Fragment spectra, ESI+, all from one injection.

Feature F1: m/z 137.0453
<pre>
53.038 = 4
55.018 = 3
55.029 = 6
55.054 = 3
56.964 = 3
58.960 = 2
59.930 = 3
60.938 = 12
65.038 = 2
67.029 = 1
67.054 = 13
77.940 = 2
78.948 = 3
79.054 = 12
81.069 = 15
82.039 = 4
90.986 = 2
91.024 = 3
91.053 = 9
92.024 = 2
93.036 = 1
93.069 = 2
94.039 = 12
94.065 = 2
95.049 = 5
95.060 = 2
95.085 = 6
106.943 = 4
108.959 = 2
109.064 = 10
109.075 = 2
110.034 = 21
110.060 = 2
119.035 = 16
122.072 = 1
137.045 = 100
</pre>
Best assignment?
Ion C5H5N4O+, likely [M+H]+ of C5H4N4O; structure open. Retention time: 15.6 min.

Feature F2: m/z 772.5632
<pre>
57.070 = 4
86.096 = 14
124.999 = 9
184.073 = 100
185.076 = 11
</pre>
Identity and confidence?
Tentatively the lipid PC 34:4 (C42H76NO8P, [M+NH4]+). The selected precursor is its M+1 isotope peak. Retention time: 15.8 min.

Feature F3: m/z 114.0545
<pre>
51.940 = 7
54.034 = 11 (C3H4N+ (loss of C2H4O2))
55.018 = 24 (C3H3O+ (loss of C2H5NO))
55.054 = 16 (C4H7+ (loss of CHNO2))
56.049 = 27 (C3H6N+ (loss of C2H2O2))
58.028 = 6 (C2H4NO+ (loss of C3H4O))
58.065 = 12 (C3H8N+ (loss of C2O2))
68.049 = 96 (C4H6N+ (loss of CH2O2))
69.033 = 8 (C4H5O+ (loss of CH3NO))
69.069 = 22
70.065 = 55 (C4H8N+ (loss of CO2))
71.031 = 11
71.049 = 6 (C4H7O+ (loss of HNCO))
72.044 = 50 (C3H6NO+ (loss of C2H2O))
72.080 = 9
79.054 = 13
80.049 = 8
82.028 = 17 (C4H4NO+ (loss of CH4O))
84.080 = 72
86.005 = 8
86.059 = 28 (C4H8NO+ (loss of CO))
86.071 = 100
96.044 = 14 (C5H6NO+ (loss of H2O))
96.080 = 15
104.081 = 9
114.054 = 96 (C5H8NO2+ (precursor))
</pre>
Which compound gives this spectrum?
Ion C5H8NO2+, likely [M+H]+ of C5H7NO2; structure open. Retention time: 15.9 min.

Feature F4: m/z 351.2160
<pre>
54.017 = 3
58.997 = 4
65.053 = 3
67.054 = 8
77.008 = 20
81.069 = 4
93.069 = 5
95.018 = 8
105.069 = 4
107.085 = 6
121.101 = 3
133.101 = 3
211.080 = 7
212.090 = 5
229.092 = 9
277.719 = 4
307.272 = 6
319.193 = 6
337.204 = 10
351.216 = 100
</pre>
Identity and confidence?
Small ions: 105.069 C8H9+, 93.069 C7H9+, 81.069 C6H9+, 67.054 C5H7+. Retention time: 15.4 min.

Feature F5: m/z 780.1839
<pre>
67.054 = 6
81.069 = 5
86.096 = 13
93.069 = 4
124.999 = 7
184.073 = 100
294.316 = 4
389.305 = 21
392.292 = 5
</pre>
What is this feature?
Small ions: 86.096 C5H12N+, 81.069 C6H9+, 67.054 C5H7+. Retention time: 15.6 min.

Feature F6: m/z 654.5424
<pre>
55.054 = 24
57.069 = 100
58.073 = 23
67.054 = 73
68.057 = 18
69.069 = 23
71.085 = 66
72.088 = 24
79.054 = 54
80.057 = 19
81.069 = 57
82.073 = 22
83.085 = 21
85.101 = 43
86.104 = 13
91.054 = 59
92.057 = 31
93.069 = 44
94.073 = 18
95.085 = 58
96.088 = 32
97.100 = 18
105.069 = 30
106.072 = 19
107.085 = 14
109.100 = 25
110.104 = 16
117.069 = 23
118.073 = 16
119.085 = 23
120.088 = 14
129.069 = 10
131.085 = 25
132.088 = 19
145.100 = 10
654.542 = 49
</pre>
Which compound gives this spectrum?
Small ions: 145.100 C11H13+, 131.085 C10H11+, 129.069 C10H9+, 119.085 C9H11+, 117.069 C9H9+, 109.100 C8H13+, 107.085 C8H11+, 105.069 C8H9+, 97.100 C7H13+, 95.085 C7H11+, 93.069 C7H9+, 91.054 C7H7+, 85.101 C6H13+, 83.085 C6H11+, 81.069 C6H9+, 79.054 C6H7+, 71.085 C5H11+, 69.069 C5H9+, 67.054 C5H7+, 57.069 C4H9+, 55.054 C4H7+. Commonly read as 91.054 (benzyl or tropylium), though other structures fit. Ranked ion formulas (unconfirmed): C42H72NO4+, score 0.27. Retention time: 15.5 min.

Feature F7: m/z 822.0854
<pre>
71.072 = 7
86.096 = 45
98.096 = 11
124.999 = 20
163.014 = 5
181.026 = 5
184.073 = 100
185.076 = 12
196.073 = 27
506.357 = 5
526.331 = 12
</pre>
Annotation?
Small ions: 98.096 C6H12N+, 86.096 C5H12N+. Retention time: 15.7 min.

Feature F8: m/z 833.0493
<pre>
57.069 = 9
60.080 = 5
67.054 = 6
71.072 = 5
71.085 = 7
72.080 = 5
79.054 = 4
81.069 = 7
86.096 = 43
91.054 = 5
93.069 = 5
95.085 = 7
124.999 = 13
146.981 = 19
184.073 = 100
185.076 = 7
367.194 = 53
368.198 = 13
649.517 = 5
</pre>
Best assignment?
Small ions: 95.085 C7H11+, 93.069 C7H9+, 86.096 C5H12N+, 81.069 C6H9+, 71.085 C5H11+, 67.054 C5H7+, 60.080 C3H10N+, 57.069 C4H9+. Retention time: 15.4 min.

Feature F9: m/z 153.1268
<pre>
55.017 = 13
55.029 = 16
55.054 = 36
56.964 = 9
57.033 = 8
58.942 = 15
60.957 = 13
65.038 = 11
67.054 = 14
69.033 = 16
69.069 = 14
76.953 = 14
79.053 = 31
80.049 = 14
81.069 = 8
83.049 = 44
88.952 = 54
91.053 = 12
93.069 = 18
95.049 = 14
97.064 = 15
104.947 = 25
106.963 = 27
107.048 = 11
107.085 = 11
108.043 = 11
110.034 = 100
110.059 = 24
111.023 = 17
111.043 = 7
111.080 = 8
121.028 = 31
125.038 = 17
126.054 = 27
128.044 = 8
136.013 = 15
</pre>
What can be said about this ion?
Ion formula C10H17O+; adduct and structure open. Retention time: 15.9 min.

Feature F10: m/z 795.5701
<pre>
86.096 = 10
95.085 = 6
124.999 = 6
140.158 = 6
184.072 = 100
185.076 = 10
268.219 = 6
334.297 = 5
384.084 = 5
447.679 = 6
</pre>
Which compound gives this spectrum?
Tentative composition C45H81NO8P+. Retention time: 15.7 min.

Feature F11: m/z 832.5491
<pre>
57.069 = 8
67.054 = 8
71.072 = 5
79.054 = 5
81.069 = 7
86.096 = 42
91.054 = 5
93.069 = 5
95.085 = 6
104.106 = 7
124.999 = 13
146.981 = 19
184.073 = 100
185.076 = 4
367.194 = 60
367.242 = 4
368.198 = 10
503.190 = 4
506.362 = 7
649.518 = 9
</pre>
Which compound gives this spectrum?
Small ions: 104.106 C5H14NO+, 95.085 C7H11+, 91.054 C7H7+, 86.096 C5H12N+, 81.069 C6H9+, 79.054 C6H7+, 67.054 C5H7+, 57.069 C4H9+. Retention time: 15.4 min.

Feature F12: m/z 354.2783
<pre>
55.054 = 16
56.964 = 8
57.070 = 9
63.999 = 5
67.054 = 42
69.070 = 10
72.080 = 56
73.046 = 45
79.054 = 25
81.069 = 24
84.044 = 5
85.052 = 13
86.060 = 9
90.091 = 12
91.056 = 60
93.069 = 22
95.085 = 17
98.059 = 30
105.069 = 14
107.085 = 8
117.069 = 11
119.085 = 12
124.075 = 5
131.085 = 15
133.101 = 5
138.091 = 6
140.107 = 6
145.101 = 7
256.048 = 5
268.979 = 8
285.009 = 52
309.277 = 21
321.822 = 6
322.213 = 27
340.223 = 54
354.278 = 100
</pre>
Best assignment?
Small ions: 145.101 C11H13+, 131.085 C10H11+, 124.075 C7H10NO+, 119.085 C9H11+, 117.069 C9H9+, 107.085 C8H11+, 105.069 C8H9+, 98.059 C5H8NO+, 95.085 C7H11+, 93.069 C7H9+, 90.091 C4H12NO+, 86.060 C4H8NO+, 84.044 C4H6NO+, 81.069 C6H9+, 79.054 C6H7+, 72.080 C4H10N+, 69.070 C5H9+, 67.054 C5H7+, 57.070 C4H9+, 55.054 C4H7+. Retention time: 15.5 min.

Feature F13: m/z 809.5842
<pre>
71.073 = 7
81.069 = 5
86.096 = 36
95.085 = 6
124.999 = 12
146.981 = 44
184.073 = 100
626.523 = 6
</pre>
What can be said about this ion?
Tentative composition C44H84NNaO8P+. The selected precursor is its M+1 isotope peak. Retention time: 15.8 min.

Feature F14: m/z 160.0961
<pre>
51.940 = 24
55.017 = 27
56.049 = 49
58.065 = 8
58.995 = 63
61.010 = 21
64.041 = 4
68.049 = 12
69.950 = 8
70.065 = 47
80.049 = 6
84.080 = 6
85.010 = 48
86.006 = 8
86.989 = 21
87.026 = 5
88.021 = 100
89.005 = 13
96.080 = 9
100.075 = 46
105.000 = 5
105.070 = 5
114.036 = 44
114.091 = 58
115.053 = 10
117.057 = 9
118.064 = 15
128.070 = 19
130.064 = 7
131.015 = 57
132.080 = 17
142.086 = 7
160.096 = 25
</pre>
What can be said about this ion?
Ion C7H14NO3+, likely [M+H]+ of C7H13NO3; structure open. Much of the strong signal is not assigned to this ion. Retention time: 16.0 min.

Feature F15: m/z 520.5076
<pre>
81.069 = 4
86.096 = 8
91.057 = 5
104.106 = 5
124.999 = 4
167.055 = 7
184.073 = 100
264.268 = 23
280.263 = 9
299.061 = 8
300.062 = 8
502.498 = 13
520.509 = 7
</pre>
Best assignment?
Small ions: 167.055 C6H7N4O2+, 86.096 C5H12N+. Retention time: 16.0 min.

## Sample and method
MS platform: Orbitrap Fusion Lumos
Run type: blank
Method: C18 HSS T3, positive mode
Data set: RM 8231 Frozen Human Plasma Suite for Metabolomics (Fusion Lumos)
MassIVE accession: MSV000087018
